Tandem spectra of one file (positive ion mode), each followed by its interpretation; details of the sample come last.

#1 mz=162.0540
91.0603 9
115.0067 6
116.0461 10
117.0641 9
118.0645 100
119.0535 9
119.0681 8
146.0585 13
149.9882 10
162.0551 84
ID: Ion C9H8NO2+, likely [M+H]+ of C9H7NO2; structure open. A better scan would help confirm this. tR 157 s.
Peak formulas, by exact mass: m/z 118.0645 C8H8N+ (loss of CO2); m/z 162.0551 precursor
Possible structures for C9H7NO2 [M+H]+ (probability): Indole-3-carboxylic acid, O=C(O)c1c[nH]c2ccccc12 (0.30); 3aH-indole-6-carboxylic acid, O=C(O)C1=CC2=NC=CC2C=C1 (0.06); 3aH-indole-5-carboxylic acid, O=C(O)C1=CC2C=CN=C2C=C1 (0.04); none of these (0.60)

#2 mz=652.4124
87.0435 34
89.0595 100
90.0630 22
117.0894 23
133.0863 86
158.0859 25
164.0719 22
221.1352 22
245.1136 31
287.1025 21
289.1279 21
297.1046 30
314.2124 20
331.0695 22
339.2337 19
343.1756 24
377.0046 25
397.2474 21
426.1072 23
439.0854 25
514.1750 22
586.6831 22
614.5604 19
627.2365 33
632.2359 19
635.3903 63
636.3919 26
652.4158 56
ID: Low-mass fragments fit 133.0863 C6H13O3+, 89.0595 C4H9O2+, 87.0435 C4H7O2+. tR 158 s.

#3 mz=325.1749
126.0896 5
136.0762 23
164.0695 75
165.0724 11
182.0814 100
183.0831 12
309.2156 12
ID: Ion formula probably C16H25N2O5+. A better scan would help confirm this. tR 158 s.
Peak formulas, by exact mass: m/z 136.0762 C8H10NO+; m/z 164.0695 C9H10NO2+; m/z 182.0814 C9H12NO3+

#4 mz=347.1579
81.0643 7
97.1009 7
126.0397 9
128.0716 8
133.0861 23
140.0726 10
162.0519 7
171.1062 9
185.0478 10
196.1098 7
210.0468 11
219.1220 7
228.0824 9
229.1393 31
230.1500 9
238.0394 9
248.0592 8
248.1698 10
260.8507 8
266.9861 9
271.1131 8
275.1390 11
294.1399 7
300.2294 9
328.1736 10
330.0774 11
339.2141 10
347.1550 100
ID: Low-mass fragments fit 133.0861 C6H13O3+, 97.1009 C7H13+. tR 159 s.

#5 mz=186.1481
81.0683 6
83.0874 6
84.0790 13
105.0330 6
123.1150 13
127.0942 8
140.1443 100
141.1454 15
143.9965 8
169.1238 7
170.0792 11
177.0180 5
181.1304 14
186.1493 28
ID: Composition C10H20NO2+; not identified further. A better scan would help confirm this. tR 162 s.

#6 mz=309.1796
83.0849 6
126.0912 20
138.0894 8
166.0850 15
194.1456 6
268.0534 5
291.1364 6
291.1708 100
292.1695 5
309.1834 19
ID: Ion formula probably C16H25N2O4+. tR 162 s.
Peak formulas, by exact mass: m/z 83.0849 C6H11+; m/z 126.0912 C7H12NO+; m/z 166.0850 C9H12NO2+; m/z 291.1708 C16H23N2O3+ (loss of H2O); m/z 309.1834 precursor

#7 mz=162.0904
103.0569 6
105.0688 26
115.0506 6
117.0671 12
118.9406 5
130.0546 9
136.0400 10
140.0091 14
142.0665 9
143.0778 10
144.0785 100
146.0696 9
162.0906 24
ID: Ion formula probably C10H12NO+. The call may need more than this one scan. tR 163 s.

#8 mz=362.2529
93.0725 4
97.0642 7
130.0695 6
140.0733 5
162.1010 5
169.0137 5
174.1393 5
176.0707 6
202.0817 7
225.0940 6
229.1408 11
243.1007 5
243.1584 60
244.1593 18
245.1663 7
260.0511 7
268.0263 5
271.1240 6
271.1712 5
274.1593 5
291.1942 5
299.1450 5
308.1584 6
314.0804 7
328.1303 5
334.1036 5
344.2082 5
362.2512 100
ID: Tentative formulas, best first: C18H36NO6+ (31% of fragment height). tR 164 s.

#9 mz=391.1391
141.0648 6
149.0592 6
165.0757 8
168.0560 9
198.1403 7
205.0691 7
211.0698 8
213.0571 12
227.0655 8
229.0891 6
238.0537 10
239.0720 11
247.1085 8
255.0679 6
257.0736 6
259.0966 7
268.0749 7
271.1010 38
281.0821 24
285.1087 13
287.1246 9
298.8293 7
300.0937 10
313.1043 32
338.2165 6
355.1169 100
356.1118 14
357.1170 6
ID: Ion C20H23O8+, likely [M+H]+ of C20H22O8; structure open. A better scan would help confirm this. tR 168 s.
Peak formulas, by exact mass: m/z 149.0592 C9H9O2+; m/z 165.0757 C6H13O5+; m/z 205.0691 C8H13O6+; m/z 259.0966 C15H15O4+; m/z 313.1043 C18H17O5+ (loss of C2H6O3); m/z 355.1169 C20H19O6+ (loss of 2 H2O)

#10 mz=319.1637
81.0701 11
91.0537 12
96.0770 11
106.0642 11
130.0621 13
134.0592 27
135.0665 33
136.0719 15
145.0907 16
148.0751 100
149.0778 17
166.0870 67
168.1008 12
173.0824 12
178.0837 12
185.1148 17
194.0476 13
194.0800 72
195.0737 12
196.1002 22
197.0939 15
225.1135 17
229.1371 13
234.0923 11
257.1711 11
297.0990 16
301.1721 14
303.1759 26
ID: Ion C17H23N2O4+, likely [M+H]+ of C17H22N2O4; structure open. A better scan would help confirm this. tR 169 s.
Peak formulas, by exact mass: m/z 81.0701 C6H9+; m/z 91.0537 C7H7+; m/z 106.0642 C7H8N+; m/z 134.0592 C8H8NO+; m/z 135.0665 C8H9NO+•; m/z 148.0751 C9H10NO+; m/z 168.1008 C9H14NO2+; m/z 173.0824 C11H11NO+•; m/z 194.0800 C10H12NO3+; m/z 225.1135 C15H15NO+•
Possible structures for C17H22N2O4 [M+H]+ (probability): CCc1c(Cc2[nH]c(C(=O)O)c(C)c2CC)[nH]c(C(=O)O)c1C (0.15); none of these (0.85)

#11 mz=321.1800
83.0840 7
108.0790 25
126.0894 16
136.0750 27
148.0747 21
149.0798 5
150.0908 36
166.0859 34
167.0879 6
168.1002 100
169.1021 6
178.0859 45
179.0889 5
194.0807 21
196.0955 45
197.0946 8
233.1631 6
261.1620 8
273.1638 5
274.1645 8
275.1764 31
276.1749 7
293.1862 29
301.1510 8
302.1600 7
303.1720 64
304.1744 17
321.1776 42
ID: Ion C17H25N2O4+, likely [M+H]+ of C17H24N2O4; structure open. tR 169 s.
Peak formulas, by exact mass: m/z 136.0750 C8H10NO+; m/z 148.0747 C9H10NO+; m/z 150.0908 C9H12NO+; m/z 166.0859 C9H12NO2+; m/z 168.1002 C9H14NO2+; m/z 178.0859 C10H12NO2+; m/z 194.0807 C10H12NO3+; m/z 196.0955 C10H14NO3+; m/z 197.0946 C14H13O+; m/z 233.1631 C14H21N2O+ (loss of C3H4O3); m/z 293.1862 C16H25N2O3+ (loss of CO); m/z 321.1776 precursor

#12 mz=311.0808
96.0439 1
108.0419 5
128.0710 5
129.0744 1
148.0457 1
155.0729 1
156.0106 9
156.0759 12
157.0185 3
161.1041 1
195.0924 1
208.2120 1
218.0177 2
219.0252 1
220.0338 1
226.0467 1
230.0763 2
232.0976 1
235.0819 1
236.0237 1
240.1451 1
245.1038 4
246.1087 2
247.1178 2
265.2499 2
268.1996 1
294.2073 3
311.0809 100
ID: [M+H]+ of C12H14N4O4S, probably Sulfadimethoxine, COc1cc(NS(=O)(=O)c2ccc(N)cc2)nc(OC)n1. Class: Benzene and substituted derivatives. tR 173 s.
Peak formulas, by exact mass: m/z 96.0439 C5H6NO+; m/z 128.0710 C6H10NO2+; m/z 156.0106 C6H6NO2S+; m/z 156.0759 C6H10N3O2+; m/z 157.0185 C6H7NO2S+•; m/z 220.0338 C9H6N3O4+ (loss of C3H9NS); m/z 226.0467 C11H6N4O2+•; m/z 235.0819 C10H11N4O3+ (loss of C2H4OS); m/z 245.1038 C12H13N4O2+ (loss of H2O2S); m/z 246.1087 C12H14N4O2+•; m/z 247.1178 C12H15N4O2+ (loss of O2S); m/z 311.0809 precursor
Possible structures for C12H14N4O4S [M+H]+ (probability): Sulfadimethoxine, COc1cc(NS(=O)(=O)c2ccc(N)cc2)nc(OC)n1 (0.75); sulphamoprine, COc1cc(OC)nc(NS(=O)(=O)c2ccc(N)cc2)n1 (0.12); Sulfadoxine, COc1ncnc(NS(=O)(=O)c2ccc(N)cc2)c1OC (0.09); none of these (0.04)

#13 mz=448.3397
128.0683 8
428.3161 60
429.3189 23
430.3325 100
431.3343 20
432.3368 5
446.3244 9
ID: Composition C27H46NO4+; not identified further. A better scan would help confirm this. tR 176 s.

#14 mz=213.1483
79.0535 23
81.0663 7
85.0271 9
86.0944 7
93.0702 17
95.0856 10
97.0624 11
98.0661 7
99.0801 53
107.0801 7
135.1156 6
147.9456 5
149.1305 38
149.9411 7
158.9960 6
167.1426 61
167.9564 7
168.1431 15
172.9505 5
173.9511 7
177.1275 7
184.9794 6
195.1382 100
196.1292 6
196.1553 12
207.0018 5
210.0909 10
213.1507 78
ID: Precursor loses H2O to 195.1382, CH2O2 to 167.1426. Tentative formulas, best first: C12H21O3+ (53% of fragment height). Under C12H21O3+: assigned ions: 195.1382 C12H19O2+, 177.1275 C12H17O+, 167.1426 C11H19O+, 135.1156 C10H15+, 99.0801 C6H11O+, 95.0856 C7H11+, 93.0702 C7H9+, 85.0271 C4H5O2+, 79.0535 C6H7+. tR 178 s.

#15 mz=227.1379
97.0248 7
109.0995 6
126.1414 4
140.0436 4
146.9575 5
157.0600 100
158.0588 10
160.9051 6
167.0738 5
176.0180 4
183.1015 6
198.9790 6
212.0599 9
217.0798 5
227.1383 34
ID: Ion C11H19N2O3+, likely [M+H]+ of C11H18N2O3; structure open. A better scan would help confirm this. tR 181 s.
Peak formulas, by exact mass: m/z 157.0600 C6H9N2O3+ (loss of C5H10); m/z 183.1015 C10H15O3+ (loss of CH4N2); m/z 227.1383 precursor
Possible structures for C11H18N2O3 [M+H]+ (probability): pentobarbital, CCCC(C)C1(CC)C(=O)NC(=O)NC1=O (0.24); 5-ethyl-5-pentan-3-yl-1,3-diazinane-2,4,6-trione, CCC(CC)C1(CC)C(=O)NC(=O)NC1=O (0.14); 5-ethyl-1-pentan-2-yl-1,3-diazinane-2,4,6-trione, CCCC(C)N1C(=O)NC(=O)C(CC)C1=O (0.05); Amobarbital, CCC1(CCC(C)C)C(=O)N=C(O)NC1=O (0.04); CCC1C(=O)NC(=O)N(C(CC)CC)C1=O (in silico) (0.03); none of these (0.50)

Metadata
Source: Homo sapiens
Acquired on: maXis
Material: feces
Method: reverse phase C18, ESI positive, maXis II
Clinical group: liver cirrhosis
Extract: methanol-water (1:1)
Title: twin study
Keywords: fecal, NAFLD, twins
